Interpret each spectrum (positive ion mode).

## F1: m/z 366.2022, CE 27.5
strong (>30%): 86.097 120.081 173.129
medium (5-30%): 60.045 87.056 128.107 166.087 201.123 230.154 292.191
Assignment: [M+H]+ of C18H27N3O5; a weak lead is Ser-Leu-Phe, CC(C)CC(NC(=O)C(N)CO)C(=O)NC(Cc1ccccc1)C(=O)O or something close to it. Class: Polypeptides. Confidence 0.53.
Fragment ions: 60.045 C2H6NO+; 86.097 C5H12N+; 87.056 C3H7N2O+; 120.081 C8H10N+; 128.107 C7H14NO+; 166.087 C9H12NO2+; 173.129 C8H17N2O2+; 201.123 C9H17N2O3+; 230.154 C15H20NO+; 292.191 C17H26NO3+
Structure candidates for C18H27N3O5 [M+H]+, most likely first: 26% Ser-Leu-Phe, CC(C)CC(NC(=O)C(N)CO)C(=O)NC(Cc1ccccc1)C(=O)O; 7% Ser-Ile-Phe, CCC(C)C(NC(=O)C(N)CO)C(=O)NC(Cc1ccccc1)C(=O)O; 67% not listed

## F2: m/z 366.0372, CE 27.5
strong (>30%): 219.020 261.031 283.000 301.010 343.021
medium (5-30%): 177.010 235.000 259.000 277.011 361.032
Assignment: Reads as metal adduct ion. Confidence 0.53.

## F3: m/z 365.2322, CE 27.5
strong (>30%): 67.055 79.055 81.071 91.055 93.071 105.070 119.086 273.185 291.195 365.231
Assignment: Fragments with one fitting formula: 119.086 C9H11+, 105.070 C8H9+, 93.071 C7H9+, 91.055 C7H7+, 81.071 C6H9+, 79.055 C6H7+. No formula scored well. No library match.

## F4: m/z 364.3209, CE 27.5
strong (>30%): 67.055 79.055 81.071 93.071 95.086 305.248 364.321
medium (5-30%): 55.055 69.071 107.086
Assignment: C23H42NO2+; most likely C23H42NO2 as [M]+. No structure assigned. Class: Organonitrogen compounds. Confidence 0.85.
Fragment ions: 55.055 C4H7+; 67.055 C5H7+; 69.071 C5H9+; 79.055 C6H7+; 81.071 C6H9+; 93.071 C7H9+; 95.086 C7H11+; 107.086 C8H11+; 305.248 C20H33O2+; 364.321 C23H42NO2+ (precursor)

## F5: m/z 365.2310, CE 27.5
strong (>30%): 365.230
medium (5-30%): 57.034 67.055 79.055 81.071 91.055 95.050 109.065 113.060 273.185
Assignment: Fragments with one fitting formula: 113.060 C6H9O2+, 109.065 C7H9O+, 95.050 C6H7O+, 91.055 C7H7+, 81.071 C6H9+. No formula scored well. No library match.

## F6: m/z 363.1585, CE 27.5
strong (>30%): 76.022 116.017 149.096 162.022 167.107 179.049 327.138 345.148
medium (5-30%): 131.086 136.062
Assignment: Losses from the precursor: H2O to 345.148, 2 H2O to 327.138. Fragments with one fitting formula: 149.096 C10H13O+, 136.062 C5H6N5+, 131.086 C10H11+. No formula scored well. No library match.

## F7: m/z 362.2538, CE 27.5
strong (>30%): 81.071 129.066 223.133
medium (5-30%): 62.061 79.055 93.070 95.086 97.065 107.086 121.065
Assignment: Best ion formula, uncertain: C18H36NO6+. This spectrum alone may not be enough to confirm it. Confidence 0.66.
Fragment ions: 79.055 C6H7+; 81.071 C6H9+; 93.070 C7H9+; 95.086 C7H11+; 97.065 C6H9O+; 107.086 C8H11+; 121.065 C8H9O+

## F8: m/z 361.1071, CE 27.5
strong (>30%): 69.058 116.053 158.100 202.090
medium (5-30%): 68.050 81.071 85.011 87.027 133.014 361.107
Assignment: No formula scored well. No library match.

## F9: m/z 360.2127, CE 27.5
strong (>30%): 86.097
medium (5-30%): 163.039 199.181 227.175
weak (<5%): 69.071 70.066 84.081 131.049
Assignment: C16H30N3O6+; most likely C16H29N3O6 as [M+H]+. No structure assigned. Confidence 0.98.
Fragment ions: 69.071 C5H9+; 70.066 C4H8N+; 84.081 C5H10N+; 86.097 C5H12N+; 131.049 C9H7O+; 163.039 C9H7O3+; 199.181 C11H23N2O+; 227.175 C12H23N2O2+
Structure candidates for C16H29N3O6 [M+H]+, most likely first: 11% Ile-Ile-Asp, CCC(C)C(N)C(=O)NC(C(=O)NC(CC(=O)O)C(=O)O)C(C)CC; 9% Ile-Leu-Asp, CCC(C)C(N)C(=O)NC(CC(C)C)C(=O)NC(CC(=O)O)C(=O)O; 8% Leu-Ile-Asp, CCC(C)C(NC(=O)C(N)CC(C)C)C(=O)NC(CC(=O)O)C(=O)O; 6% Leu-Leu-Asp, CC(C)CC(N)C(=O)NC(CC(C)C)C(=O)NC(CC(=O)O)C(=O)O; 66% not listed

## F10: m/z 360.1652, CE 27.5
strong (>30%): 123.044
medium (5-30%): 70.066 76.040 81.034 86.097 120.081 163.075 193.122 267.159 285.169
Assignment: C16H26NO8+; most likely C16H25NO8 as [M+H]+. No structure assigned. Confidence 0.80.
Fragment ions: 70.066 C4H8N+; 76.040 C2H6NO2+; 81.034 C5H5O+; 86.097 C5H12N+; 120.081 C8H10N+; 123.044 C7H7O2+; 163.075 C10H11O2+; 193.122 C12H17O2+; 267.159 C15H23O4+

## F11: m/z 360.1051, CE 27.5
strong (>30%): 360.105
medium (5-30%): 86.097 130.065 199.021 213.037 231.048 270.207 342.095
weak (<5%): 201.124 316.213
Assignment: Losses from the precursor: H2O to 342.095. Candidate ion formulas, none certain: C16H19NNaO7+ (75% of fragment height); C22H18NO2S+ (72% of fragment height). Top candidate: [M+Na]+ of C16H19NO7. Assuming C16H19NNaO7+: peaks explained: 342.095 C16H17NNaO6+, 231.048 C7H12NaO7+, 213.037 C7H10NaO6+, 199.021 C6H8NaO6+, 130.065 C9H8N+, 86.097 C5H12N+. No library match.

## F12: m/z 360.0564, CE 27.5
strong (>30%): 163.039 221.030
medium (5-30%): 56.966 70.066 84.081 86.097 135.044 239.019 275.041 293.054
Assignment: Candidate ion formulas, none certain: C13H14NO11+ (67% of fragment height); C10H16N3NaO8P+ (67% of fragment height). Assuming C13H14NO11+: main product ions: 275.041 C10H11O9+, 239.019 C10H7O7+, 221.030 C7H9O8+, 163.039 C9H7O3+, 135.044 C8H7O2+, 84.081 C5H10N+, 70.066 C4H8N+. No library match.

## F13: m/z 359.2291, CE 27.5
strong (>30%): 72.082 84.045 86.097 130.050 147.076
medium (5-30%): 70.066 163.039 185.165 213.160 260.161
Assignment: C16H31N4O5+; most likely C16H30N4O5 as [M+H]+. No structure assigned. Class: Polypeptides. Confidence 0.99.
Fragment ions: 70.066 C4H8N+; 72.082 C4H10N+; 84.045 C4H6NO+; 86.097 C5H12N+; 130.050 C5H8NO3+; 147.076 C5H11N2O3+; 163.039 C9H7O3+; 185.165 C10H21N2O+; 213.160 C11H21N2O2+; 260.161 C11H22N3O4+
Structure candidates for C16H30N4O5 [M+H]+, most likely first: 21% Val-Leu-Gln, CC(C)CC(NC(=O)C(N)C(C)C)C(=O)NC(CCC(N)=O)C(=O)O; 12% Val-Ile-Gln, CCC(C)C(NC(=O)C(N)C(C)C)C(=O)NC(CCC(N)=O)C(=O)O; 67% not listed

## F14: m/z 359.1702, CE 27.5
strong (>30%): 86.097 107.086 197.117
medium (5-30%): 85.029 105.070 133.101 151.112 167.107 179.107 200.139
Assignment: Losses from the precursor: C6H10O5 to 197.117, C6H12O6 to 179.107. Fragments with one fitting formula: 151.112 C10H15O+, 133.101 C10H13+, 107.086 C8H11+, 105.070 C8H9+, 86.097 C5H12N+, 85.029 C4H5O2+. No formula scored well. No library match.

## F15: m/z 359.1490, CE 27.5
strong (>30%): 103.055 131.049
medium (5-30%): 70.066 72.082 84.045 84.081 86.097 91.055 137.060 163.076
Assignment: Fragments with one fitting formula: 103.055 C8H7+, 91.055 C7H7+, 86.097 C5H12N+, 84.081 C5H10N+. No formula scored well. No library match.

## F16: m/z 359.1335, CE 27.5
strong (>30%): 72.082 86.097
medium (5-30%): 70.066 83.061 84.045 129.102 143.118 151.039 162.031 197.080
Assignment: Losses from the precursor: C6H10O5 to 197.080. Fragments with one fitting formula: 143.118 C7H15N2O+, 129.102 C6H13N2O+, 86.097 C5H12N+, 84.045 C4H6NO+. No formula scored well. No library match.

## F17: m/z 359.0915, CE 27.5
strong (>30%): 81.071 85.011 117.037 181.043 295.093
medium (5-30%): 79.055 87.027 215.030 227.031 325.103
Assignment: Losses from the precursor: H2S to 325.103. Fragments with one fitting formula: 81.071 C6H9+. Candidate ion formulas, none certain: C14H19N2O7S+ (83% of fragment height). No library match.

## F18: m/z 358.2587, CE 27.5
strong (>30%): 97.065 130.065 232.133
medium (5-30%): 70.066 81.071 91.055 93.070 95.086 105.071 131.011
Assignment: Fragments with one fitting formula: 130.065 C9H8N+, 97.065 C6H9O+, 93.070 C7H9+, 91.055 C7H7+. Candidate ion formulas, none certain: C19H36NO5+ (43% of fragment height). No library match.

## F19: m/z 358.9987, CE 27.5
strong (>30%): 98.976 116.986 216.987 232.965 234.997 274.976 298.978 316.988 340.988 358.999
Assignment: Reads as inorganic or metal-containing ion. Confidence 0.80.

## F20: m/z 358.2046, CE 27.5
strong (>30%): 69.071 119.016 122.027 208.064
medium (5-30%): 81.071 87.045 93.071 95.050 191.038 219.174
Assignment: Fragments with one fitting formula: 95.050 C6H7O+, 87.045 C4H7O2+. No formula scored well. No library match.

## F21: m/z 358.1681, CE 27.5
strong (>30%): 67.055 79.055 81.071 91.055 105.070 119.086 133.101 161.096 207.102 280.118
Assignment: Candidate ion formulas, none certain: C17H28NO5S+ (71% of fragment height). Assuming C17H28NO5S+: assigned ions: 280.118 C14H18NO5+, 207.102 C12H15O3+, 161.096 C11H13O+, 133.101 C10H13+, 119.086 C9H11+, 105.070 C8H9+, 91.055 C7H7+, 81.071 C6H9+, 79.055 C6H7+, 67.055 C5H7+. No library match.

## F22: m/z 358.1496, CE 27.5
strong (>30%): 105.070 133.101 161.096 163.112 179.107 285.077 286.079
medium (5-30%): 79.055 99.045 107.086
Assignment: Best ion formula, uncertain: C16H24NO8+. Confidence 0.83.
Fragment ions: 79.055 C6H7+; 99.045 C5H7O2+; 105.070 C8H9+; 107.086 C8H11+; 133.101 C10H13+; 161.096 C11H13O+; 163.112 C11H15O+; 179.107 C11H15O2+

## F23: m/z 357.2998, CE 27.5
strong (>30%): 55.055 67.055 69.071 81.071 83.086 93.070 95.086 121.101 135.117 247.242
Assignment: Tentatively the lipid MG 18:1 (C21H40O4, [M+H]+). Confidence 0.51.
Fragment ions: 55.055 C4H7+; 67.055 C5H7+; 69.071 C5H9+; 81.071 C6H9+; 83.086 C6H11+; 93.070 C7H9+; 95.086 C7H11+; 121.101 C9H13+; 135.117 C10H15+; 247.242 C18H31+

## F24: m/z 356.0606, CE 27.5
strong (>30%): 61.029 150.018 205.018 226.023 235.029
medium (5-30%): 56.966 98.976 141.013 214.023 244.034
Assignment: No formula scored well. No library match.

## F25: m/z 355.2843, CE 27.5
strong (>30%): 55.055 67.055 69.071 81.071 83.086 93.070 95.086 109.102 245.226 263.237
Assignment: C21H39O4+; most likely C21H38O4 as [M+H]+. No structure assigned. Confidence 0.96.
Fragment ions: 55.055 C4H7+; 67.055 C5H7+; 69.071 C5H9+; 81.071 C6H9+; 83.086 C6H11+; 93.070 C7H9+; 95.086 C7H11+; 109.102 C8H13+; 245.226 C18H29+; 263.237 C18H31O+

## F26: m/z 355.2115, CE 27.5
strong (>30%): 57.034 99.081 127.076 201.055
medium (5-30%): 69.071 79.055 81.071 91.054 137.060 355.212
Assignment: Fragments with one fitting formula: 127.076 C7H11O2+, 99.081 C6H11O+, 91.054 C7H7+. No formula scored well. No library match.

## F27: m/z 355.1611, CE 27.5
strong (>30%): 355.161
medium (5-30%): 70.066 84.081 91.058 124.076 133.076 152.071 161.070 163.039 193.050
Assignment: Fragments with one fitting formula: 152.071 C8H10NO2+, 124.076 C7H10NO+, 84.081 C5H10N+. No formula scored well. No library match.

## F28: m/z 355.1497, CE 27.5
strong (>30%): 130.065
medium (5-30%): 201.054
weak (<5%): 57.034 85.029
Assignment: Best ion formula, uncertain: C16H23N2O7+. This spectrum alone may not be enough to confirm it. Confidence 0.54.
Fragment ions: 57.034 C3H5O+; 85.029 C4H5O2+; 130.065 C9H8N+

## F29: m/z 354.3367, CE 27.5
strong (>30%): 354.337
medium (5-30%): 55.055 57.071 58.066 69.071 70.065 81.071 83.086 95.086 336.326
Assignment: C22H44NO2+; most likely C22H43NO2 as [M+H]+. No structure assigned. Confidence 0.74.
Fragment ions: 55.055 C4H7+; 57.071 C4H9+; 58.066 C3H8N+; 69.071 C5H9+; 70.065 C4H8N+; 81.071 C6H9+; 83.086 C6H11+; 95.086 C7H11+; 354.337 C22H44NO2+ (precursor)

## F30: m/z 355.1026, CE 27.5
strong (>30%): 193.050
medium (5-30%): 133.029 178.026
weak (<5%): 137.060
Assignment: [M+H]+ of C16H18O9; a weak lead is Scopolin, COc1cc2ccc(=O)oc2cc1OC1OC(CO)C(O)C(O)C1O or something close to it. Class: Coumarins and derivatives. Confidence 0.63.
Fragment ions: 133.029 C8H5O2+; 137.060 C8H9O2+; 193.050 C10H9O4+
Structure candidates for C16H18O9 [M+H]+, most likely first: 63% Scopolin, COc1cc2ccc(=O)oc2cc1OC1OC(CO)C(O)C(O)C1O; 5% Magnolioside, COc1cc2oc(=O)ccc2cc1OC1OC(CO)C(O)C(O)C1O; 32% not listed

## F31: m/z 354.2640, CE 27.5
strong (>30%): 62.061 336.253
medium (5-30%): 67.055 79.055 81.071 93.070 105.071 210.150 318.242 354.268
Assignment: C20H36NO4+; most likely C20H35NO4 as [M+H]+. No structure assigned. Confidence 0.80.
Fragment ions: 62.061 C2H8NO+; 67.055 C5H7+; 79.055 C6H7+; 81.071 C6H9+; 93.070 C7H9+; 105.071 C8H9+; 210.150 C12H20NO2+; 336.253 C20H34NO3+; 354.268 C20H36NO4+ (precursor)

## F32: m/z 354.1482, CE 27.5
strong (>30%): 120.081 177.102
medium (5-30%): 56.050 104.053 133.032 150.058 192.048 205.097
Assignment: [M+H]+ of C16H23N3O4S; a weak lead is Gly-Phe-Met, CSCCC(NC(=O)C(Cc1ccccc1)NC(=O)CN)C(=O)O or something close to it. Class: Carboxylic acids and derivatives. Confidence 0.61.
Fragment ions: 56.050 C3H6N+; 104.053 C4H10NS+; 120.081 C8H10N+; 133.032 C5H9O2S+; 150.058 C5H12NO2S+; 177.102 C10H13N2O+; 192.048 C10H10NOS+; 205.097 C11H13N2O2+
Structure candidates for C16H23N3O4S [M+H]+, most likely first: 61% Gly-Phe-Met, CSCCC(NC(=O)C(Cc1ccccc1)NC(=O)CN)C(=O)O; 3% Phe-Gly-Met, CSCCC(NC(=O)CNC(=O)C(N)Cc1ccccc1)C(=O)O; 36% not listed

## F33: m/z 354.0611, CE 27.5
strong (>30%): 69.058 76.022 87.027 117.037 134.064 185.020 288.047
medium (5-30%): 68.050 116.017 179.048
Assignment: Best ion formula, uncertain: C11H20N3O4S3+. Confidence 0.69.
Fragment ions: 68.050 C4H6N+; 76.022 C2H6NS+; 87.027 C4H7S+; 116.017 C4H6NOS+; 117.037 C5H9OS+; 134.064 C5H12NOS+; 179.048 C5H11N2O3S+; 185.020 C7H9N2S2+; 288.047 C10H14N3O3S2+

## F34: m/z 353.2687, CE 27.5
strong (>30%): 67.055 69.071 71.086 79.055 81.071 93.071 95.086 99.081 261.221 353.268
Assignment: Tentatively the lipid MG 18:3 (C21H36O4, [M+H]+). Confidence 0.56.
Fragment ions: 67.055 C5H7+; 69.071 C5H9+; 71.086 C5H11+; 79.055 C6H7+; 81.071 C6H9+; 93.071 C7H9+; 95.086 C7H11+; 99.081 C6H11O+; 261.221 C18H29O+; 353.268 C21H37O4+ (precursor)

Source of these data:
Study organism: Raphanus sativus
Instrument: Q Exactive
Project: Reference metabolome of Raphanus sativus, several tissues, redundant spectra removed
